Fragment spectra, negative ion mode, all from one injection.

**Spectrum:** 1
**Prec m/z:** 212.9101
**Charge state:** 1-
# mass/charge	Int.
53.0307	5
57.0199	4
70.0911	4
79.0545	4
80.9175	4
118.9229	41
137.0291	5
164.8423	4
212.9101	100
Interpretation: Likely inorganic or metal-containing ion. This scan alone may not settle the call. tR 825 s. Collision energy 21.5.

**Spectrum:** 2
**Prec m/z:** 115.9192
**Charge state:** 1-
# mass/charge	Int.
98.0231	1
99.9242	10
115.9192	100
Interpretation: Likely inorganic or metal-containing ion. tR 826 s. Collision energy 21.5.

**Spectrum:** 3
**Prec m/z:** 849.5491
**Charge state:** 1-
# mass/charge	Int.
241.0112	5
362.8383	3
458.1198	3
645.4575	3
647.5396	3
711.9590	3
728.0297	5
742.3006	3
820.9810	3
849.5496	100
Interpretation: A weak lead: PI 35:1, C44H83O13P, [M-H]-. tR 826 s. Collision energy 21.5.

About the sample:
Sample origin: Solanum lycopersicum
Acquired on: Thermo Q Exactive Plus Orbitrap
Strain: Moneymaker
Treatment: control (no waterlogging)
Extract: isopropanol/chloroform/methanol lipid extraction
Material: roots
Method: C30 reversed phase, negative mode
Sample: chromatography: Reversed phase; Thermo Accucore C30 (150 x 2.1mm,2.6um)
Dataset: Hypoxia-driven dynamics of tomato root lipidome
